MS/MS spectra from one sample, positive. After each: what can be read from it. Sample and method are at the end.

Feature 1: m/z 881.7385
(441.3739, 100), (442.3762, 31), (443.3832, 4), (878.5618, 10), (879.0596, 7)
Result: Ion formula probably C60H97O4+. (p = 0.79). RT 347 s.

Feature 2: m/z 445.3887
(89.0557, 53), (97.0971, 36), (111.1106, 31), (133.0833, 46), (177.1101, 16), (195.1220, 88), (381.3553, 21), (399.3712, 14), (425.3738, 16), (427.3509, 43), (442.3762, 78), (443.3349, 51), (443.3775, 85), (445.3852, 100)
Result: Tentatively 2-[2-[2-(2-octadec-9-enoxyethoxy)ethoxy]ethoxy]ethanol, CCCCCCCCC=CCCCCCCCCOCCOCCOCCOCCO or a related isomer (C26H52O5, [M+H]+). Much of the strong signal is not assigned to this ion. RT 346 s.

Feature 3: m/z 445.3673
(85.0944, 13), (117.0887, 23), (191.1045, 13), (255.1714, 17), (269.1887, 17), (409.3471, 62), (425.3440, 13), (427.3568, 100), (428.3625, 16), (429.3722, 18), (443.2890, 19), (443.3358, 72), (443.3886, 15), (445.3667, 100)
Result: Ion formula probably C29H49O3+. RT 335 s.

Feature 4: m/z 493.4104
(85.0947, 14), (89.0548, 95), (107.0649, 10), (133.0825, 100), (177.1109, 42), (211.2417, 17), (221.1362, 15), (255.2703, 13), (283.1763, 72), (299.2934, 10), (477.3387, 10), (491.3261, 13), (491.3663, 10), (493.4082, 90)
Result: Ion formula probably C27H57O7+. This scan alone may not settle the call. RT 330 s.

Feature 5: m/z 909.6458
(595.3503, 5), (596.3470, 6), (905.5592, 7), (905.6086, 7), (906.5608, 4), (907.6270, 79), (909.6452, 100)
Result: Ion formula probably C46H94NaO15+. This ion alone may not settle the call. RT 337 s.

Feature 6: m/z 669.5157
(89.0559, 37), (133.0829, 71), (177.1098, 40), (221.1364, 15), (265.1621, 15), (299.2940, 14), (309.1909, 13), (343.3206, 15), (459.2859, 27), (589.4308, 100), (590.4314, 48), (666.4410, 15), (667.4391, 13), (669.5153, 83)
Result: C35H73O11+; most likely C35H72O11 as [M+H]+. No structure assigned. (p = 0.78). RT 327 s.
Structure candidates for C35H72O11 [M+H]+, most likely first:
- CCCCCCCCCCCCCCCOCCOCCOCCOCCOCCOCCOCCOCCOCCOCCO (0.49)
- other (0.51)

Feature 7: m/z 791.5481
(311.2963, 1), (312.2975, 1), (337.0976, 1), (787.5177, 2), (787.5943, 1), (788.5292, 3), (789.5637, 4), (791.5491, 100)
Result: Ion formula probably C44H81NaO8P+. This ion alone may not settle the call. RT 344 s.

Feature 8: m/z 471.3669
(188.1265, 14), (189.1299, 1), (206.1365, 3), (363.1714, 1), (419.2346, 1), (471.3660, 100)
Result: The ion is C25H52NaO6+. This ion alone may not settle the call. RT 331 s.

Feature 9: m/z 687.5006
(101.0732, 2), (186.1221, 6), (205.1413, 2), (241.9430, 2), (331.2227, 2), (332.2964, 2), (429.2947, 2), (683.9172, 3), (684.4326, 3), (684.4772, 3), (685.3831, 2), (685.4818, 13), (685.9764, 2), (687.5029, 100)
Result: Ion formula probably C36H72NaO10+. This ion alone may not settle the call. RT 343 s.

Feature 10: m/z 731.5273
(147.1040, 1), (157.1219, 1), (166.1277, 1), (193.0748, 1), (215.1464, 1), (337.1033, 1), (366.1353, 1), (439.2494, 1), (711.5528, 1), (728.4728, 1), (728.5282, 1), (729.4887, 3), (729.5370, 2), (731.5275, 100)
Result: Ion formula probably C38H76NaO11+. This ion alone may not settle the call. RT 341 s.

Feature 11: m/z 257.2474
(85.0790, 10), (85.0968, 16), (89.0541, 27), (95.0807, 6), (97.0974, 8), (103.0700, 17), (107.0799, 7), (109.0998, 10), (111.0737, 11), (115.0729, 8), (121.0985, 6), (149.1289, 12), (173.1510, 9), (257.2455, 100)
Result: Ion formula probably C16H33O2+. RT 327 s.

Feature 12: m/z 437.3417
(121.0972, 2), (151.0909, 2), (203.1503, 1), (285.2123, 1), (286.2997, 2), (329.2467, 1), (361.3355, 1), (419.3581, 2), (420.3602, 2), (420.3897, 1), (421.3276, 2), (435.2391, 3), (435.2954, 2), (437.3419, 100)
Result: Ion formula probably C30H45O2+. This scan alone may not settle the call. RT 345 s.

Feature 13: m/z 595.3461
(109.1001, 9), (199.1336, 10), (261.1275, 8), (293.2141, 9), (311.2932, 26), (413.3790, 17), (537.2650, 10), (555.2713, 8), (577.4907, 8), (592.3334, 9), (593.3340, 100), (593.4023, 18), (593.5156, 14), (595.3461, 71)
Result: Ion formula probably C30H52NaO10+. This ion alone may not settle the call. RT 337 s.

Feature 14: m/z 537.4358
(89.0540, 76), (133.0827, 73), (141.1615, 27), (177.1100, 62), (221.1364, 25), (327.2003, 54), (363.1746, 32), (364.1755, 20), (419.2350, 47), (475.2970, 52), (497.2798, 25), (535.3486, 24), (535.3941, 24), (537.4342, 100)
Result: C29H61O8+; most likely C29H60O8 as [M+H]+. No structure assigned. Much of the strong signal is not assigned to this ion. RT 329 s.

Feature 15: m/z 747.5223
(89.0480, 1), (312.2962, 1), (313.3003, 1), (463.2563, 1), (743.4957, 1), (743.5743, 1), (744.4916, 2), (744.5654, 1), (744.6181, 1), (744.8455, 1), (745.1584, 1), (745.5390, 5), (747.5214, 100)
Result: Ion formula probably C38H76NaO12+. This ion alone may not settle the call. RT 345 s.

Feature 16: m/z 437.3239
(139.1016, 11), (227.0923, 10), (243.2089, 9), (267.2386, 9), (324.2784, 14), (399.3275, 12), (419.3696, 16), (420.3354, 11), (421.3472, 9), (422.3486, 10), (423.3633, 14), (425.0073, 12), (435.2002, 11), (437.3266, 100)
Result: Ion formula probably C24H46NaO5+. This ion alone may not settle the call. RT 334 s.

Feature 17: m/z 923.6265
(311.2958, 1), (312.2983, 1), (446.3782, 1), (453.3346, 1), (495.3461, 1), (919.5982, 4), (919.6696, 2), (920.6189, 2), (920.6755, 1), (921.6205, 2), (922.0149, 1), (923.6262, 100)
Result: Ion formula probably C46H92NaO16+. This scan alone may not settle the call. RT 341 s.

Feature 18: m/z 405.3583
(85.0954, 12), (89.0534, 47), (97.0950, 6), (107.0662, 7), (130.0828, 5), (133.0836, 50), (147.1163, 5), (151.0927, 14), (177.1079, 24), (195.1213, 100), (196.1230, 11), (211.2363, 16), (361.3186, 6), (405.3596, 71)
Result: C23H49O5+; most likely C23H48O5 as [M+H]+. No structure assigned. RT 332 s.

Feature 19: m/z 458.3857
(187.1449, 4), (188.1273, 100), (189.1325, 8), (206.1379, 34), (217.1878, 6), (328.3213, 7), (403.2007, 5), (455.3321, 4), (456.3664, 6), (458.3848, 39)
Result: Ion formula probably C26H52NO5+. (p = 0.72). RT 333 s.
Structure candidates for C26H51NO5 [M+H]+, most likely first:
- CCCCCCCCCCCCCCCCC(=O)OCCCNC(=O)C(O)C(C)(C)CO (in silico) (0.12)
- other (0.88)

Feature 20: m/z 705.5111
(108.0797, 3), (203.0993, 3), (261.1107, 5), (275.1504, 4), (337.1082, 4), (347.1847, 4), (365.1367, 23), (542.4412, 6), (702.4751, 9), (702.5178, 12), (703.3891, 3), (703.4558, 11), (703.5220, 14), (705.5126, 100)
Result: Ion formula probably C36H74NaO11+. This ion alone may not settle the call. RT 338 s.

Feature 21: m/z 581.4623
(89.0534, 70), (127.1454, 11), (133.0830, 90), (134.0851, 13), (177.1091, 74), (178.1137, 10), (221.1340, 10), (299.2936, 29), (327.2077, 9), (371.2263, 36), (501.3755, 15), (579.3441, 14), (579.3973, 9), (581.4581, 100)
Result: The ion is C31H65O9+. This scan alone may not settle the call. Much of the strong signal is not assigned to this ion. RT 328 s.

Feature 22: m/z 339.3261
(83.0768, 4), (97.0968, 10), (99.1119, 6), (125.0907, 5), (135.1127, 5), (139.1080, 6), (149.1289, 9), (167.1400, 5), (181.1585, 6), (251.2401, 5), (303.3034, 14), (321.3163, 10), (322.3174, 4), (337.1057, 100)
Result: The ion is C22H43O2+. Much of the strong signal is not assigned to this ion. RT 326 s.

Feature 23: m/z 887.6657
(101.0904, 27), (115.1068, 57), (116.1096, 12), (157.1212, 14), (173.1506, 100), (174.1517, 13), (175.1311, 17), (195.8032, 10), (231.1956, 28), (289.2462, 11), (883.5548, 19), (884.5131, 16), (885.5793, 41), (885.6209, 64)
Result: Ion formula probably C46H95O15+. This scan alone may not settle the call. Much of the strong signal is not assigned to this ion. RT 336 s.

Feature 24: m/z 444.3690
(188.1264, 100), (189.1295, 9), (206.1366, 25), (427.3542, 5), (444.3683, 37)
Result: Ion formula probably C25H50NO5+. This scan alone may not settle the call. (p = 0.78). RT 327 s.

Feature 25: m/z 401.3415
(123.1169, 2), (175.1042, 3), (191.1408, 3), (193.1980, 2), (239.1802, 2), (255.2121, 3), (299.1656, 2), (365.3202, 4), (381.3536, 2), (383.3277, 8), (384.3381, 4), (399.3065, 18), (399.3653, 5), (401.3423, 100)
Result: Ion formula probably C27H45O2+. RT 348 s.

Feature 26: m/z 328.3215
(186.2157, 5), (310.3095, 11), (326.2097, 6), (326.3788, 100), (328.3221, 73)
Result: Ion formula probably C20H42NO2+. RT 335 s.

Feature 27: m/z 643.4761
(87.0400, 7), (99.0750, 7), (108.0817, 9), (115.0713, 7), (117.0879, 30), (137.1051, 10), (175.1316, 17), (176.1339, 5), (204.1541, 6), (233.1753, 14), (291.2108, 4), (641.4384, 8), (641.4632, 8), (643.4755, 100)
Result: The ion is C36H67O9+. This scan alone may not settle the call. RT 344 s.

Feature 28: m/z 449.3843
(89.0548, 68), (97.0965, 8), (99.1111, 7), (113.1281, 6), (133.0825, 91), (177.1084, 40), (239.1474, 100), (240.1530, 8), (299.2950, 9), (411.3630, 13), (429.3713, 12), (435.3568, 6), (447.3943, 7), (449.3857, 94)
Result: Ion formula probably C25H53O6+. This scan alone may not settle the call. Much of the strong signal is not assigned to this ion. RT 331 s.

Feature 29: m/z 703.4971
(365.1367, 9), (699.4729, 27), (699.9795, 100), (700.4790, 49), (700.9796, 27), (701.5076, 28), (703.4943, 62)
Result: The ion is C36H72NaO11+. This ion alone may not settle the call. Much of the strong signal is not assigned to this ion. RT 347 s.

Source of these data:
Organism or sample type: Homo sapiens
Acquired on: maXis
Study design: Pilot drug metabolism study in healthy human volunteers who received drugs used for CYP phenotype measurement. Urine, fecal and skin samples were collected and analysed by LC-MS, with blood samples at timed points after dosing.
Material: skin
Clinical group: healthy
Study: DrugMetabolism
